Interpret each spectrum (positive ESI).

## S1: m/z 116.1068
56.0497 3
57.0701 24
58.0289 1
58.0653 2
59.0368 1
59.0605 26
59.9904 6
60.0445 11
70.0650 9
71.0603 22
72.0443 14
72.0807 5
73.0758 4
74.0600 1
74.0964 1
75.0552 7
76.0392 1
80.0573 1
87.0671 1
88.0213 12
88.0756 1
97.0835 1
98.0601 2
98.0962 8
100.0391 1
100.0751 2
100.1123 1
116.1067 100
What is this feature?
Mass differences fit H2O to 98.0962, C2H6O to 70.0650, C4H8 to 60.0445. Ion formula C6H14NO+; adduct and structure open. Retention 9.9 min.

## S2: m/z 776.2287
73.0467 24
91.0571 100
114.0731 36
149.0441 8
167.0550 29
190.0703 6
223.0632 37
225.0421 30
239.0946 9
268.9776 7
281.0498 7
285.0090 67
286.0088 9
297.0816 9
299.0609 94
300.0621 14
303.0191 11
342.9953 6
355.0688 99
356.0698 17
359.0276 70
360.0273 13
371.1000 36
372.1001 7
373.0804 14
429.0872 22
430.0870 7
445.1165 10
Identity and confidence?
Reads as siloxane background ion. Confidence 0.95. Retention 10.0 min.

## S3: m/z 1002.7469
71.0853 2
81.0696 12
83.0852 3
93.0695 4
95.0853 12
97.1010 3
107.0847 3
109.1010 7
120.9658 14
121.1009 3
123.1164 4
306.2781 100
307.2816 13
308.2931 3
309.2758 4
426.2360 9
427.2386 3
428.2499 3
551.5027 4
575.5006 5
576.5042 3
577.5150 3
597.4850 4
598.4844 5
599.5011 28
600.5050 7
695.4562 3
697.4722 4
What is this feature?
Small ions: 109.1010 C8H13+, 95.0853 C7H11+, 81.0696 C6H9+. No formula scored well. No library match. Retention 10.0 min.

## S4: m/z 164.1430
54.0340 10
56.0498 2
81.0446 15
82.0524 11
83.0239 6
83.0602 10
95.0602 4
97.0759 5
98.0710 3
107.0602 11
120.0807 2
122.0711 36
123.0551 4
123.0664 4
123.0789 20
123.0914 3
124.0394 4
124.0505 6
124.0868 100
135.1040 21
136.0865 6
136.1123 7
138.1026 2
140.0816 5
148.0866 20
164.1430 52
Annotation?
Best ion formula, uncertain: C11H18N+. Some main peaks are unassigned, so the spectrum may be mixed. Retention 10.2 min.

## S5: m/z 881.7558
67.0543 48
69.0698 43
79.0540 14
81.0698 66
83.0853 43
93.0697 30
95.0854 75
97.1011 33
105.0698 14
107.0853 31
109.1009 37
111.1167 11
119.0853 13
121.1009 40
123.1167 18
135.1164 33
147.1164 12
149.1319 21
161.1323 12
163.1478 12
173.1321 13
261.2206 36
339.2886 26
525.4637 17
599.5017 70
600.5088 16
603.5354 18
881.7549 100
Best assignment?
Ion formula C55H102NaO6+; adduct and structure open. Likely class: Glycerolipids. A better scan would help confirm this. Confidence 0.92. Retention 10.2 min.

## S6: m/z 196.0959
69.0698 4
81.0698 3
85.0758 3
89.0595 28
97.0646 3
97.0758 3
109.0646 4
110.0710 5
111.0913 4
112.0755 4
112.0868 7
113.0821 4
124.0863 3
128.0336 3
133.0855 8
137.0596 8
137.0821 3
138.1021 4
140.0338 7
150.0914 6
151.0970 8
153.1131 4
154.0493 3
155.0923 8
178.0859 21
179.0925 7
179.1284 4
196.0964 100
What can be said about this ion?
Mass differences fit H2O to 178.0859, C3H6 to 154.0493, CH2O2 to 150.0914, C4H8 to 140.0338. Assigned ions: 178.0859 C10H12NO2+, 140.0338 C6H6NO3+, 137.0596 C8H9O2+, 89.0595 C4H9O2+. Best ion formula, uncertain: C10H14NO3+. Confidence 0.59. Retention 10.2 min.

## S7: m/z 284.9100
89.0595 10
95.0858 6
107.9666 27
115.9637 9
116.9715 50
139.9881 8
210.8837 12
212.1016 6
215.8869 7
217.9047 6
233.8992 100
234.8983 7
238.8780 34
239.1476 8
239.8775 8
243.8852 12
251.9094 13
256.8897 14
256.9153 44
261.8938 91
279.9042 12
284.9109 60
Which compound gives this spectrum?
Reads as inorganic or metal-containing ion. Confidence 0.80. Retention 10.3 min.

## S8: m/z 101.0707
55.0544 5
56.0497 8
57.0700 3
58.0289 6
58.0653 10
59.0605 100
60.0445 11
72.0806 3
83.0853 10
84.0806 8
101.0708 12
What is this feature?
Mass differences fit C2H2O to 59.0605, HNCO to 58.0653. C4H9N2O+; most likely C4H8N2O as [M+H]+. No structure assigned. Likely class: Carboxylic acids and derivatives. Confidence 0.90. Retention 10.3 min.
Ranked candidates for C4H8N2O [M+H]+: CC(=O)N(C)C=N (in silico): 20%; other: 80%

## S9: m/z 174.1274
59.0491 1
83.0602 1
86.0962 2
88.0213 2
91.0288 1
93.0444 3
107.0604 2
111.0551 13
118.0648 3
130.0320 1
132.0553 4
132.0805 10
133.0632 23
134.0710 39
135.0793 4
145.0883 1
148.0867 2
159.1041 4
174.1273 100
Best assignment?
Mass differences fit C3H6 to 132.0805. Best ion formula, uncertain: C12H16N+. This spectrum alone may not be enough to confirm it. Retention 10.4 min.

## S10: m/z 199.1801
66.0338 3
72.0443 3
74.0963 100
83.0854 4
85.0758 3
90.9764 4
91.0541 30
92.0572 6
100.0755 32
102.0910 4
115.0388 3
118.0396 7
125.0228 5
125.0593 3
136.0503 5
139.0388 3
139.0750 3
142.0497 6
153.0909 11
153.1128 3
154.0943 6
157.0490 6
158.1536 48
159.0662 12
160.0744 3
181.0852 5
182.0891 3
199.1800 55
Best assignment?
Best ion formula, uncertain: C11H23N2O+. This ion alone may not settle the call. Confidence 0.68. Retention 10.4 min.

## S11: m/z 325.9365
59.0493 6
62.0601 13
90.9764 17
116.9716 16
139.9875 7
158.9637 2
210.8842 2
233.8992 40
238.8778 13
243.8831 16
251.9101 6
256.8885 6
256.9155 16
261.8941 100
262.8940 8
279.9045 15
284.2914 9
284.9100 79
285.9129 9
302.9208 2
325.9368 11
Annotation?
Reads as inorganic or metal-containing ion. Confidence 0.80. Retention 10.5 min.

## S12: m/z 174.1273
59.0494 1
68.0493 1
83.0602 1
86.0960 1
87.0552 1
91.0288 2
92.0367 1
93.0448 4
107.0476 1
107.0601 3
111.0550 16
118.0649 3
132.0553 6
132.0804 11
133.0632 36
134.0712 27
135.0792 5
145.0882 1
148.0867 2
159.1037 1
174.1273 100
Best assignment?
Mass differences fit C3H6 to 132.0804. Best ion formula, uncertain: C12H16N+. This spectrum alone may not be enough to confirm it. Retention 10.8 min.

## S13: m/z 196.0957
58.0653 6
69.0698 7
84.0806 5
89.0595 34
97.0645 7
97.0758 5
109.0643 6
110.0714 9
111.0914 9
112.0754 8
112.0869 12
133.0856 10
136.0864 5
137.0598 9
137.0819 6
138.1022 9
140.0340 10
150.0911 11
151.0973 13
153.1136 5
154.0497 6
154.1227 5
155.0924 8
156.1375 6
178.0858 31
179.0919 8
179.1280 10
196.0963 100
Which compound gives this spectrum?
Mass differences fit H2O to 178.0858, C3H6 to 154.0497, CH2O2 to 150.0911, C4H8 to 140.0340. Best ion formula, uncertain: C10H14NO3+. Confidence 0.59. Retention 10.8 min.

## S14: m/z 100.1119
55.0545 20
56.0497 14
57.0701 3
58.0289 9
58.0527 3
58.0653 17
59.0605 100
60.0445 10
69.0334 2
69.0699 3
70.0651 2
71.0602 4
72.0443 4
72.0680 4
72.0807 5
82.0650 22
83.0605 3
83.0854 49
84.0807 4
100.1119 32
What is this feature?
Mass differences fit NH3 to 83.0854, C3H6 to 58.0653, C2H7N to 55.0545. C6H14N+; most likely C6H13N as [M+H]+. No structure assigned. Retention 10.9 min.

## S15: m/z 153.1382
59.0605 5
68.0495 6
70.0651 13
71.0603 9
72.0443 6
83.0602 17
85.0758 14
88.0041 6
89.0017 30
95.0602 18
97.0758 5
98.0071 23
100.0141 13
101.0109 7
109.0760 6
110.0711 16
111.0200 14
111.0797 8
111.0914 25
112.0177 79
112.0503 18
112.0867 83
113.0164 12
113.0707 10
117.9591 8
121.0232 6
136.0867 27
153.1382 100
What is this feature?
Mass differences fit C3H6 to 111.0914, C5H8 to 85.0758. Ion formula C9H17N2+; adduct and structure open. This ion alone may not settle the call. Some main peaks are unassigned, so the spectrum may be mixed. Retention 10.9 min.

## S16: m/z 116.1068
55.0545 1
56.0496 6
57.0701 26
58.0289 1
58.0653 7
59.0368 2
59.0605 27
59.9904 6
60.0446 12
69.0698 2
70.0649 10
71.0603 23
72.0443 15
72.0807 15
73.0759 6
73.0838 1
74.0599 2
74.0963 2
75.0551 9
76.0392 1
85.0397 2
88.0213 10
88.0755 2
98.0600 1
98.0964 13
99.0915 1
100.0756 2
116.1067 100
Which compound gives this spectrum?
Mass differences fit H2O to 98.0964, C2H6O to 70.0649, C4H8 to 60.0446. Assigned ions: 72.0443 C3H6NO+, 57.0701 C4H9+. Ion formula C6H14NO+; adduct and structure open. Confidence 1.00. Retention 10.9 min.

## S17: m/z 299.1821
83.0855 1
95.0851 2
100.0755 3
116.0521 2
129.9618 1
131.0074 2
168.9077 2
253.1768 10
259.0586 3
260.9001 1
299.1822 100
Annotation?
Mass differences fit CH2O2 to 253.1768. Ion formula C14H28NaO5+; adduct and structure open. This ion alone may not settle the call. Retention 11.0 min.

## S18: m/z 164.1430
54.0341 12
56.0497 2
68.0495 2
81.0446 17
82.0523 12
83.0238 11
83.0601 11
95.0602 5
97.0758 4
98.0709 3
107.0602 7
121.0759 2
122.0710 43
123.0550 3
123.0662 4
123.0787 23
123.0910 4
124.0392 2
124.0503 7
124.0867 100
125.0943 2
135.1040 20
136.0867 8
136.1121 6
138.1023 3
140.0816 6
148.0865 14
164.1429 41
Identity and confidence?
Main product ions: 136.1121 C9H14N+, 54.0341 C3H4N+. Best ion formula, uncertain: C11H18N+. Some main peaks are unassigned, so the spectrum may be mixed. Retention 11.1 min.

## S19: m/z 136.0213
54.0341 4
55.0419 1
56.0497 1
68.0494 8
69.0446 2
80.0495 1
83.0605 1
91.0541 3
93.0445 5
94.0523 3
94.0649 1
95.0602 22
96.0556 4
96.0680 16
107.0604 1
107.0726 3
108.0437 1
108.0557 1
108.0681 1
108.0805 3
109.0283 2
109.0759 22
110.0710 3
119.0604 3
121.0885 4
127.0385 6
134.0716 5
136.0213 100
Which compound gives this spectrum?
Best ion formula, uncertain: C7H6NS+. This spectrum alone may not be enough to confirm it. Retention 11.1 min.

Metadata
Instrument: Q Exactive
Run type: blank
Method: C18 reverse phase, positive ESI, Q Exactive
Study: Chemical and Genetic Fungal Diversity
Keywords: LCMS, ALTERNARIA
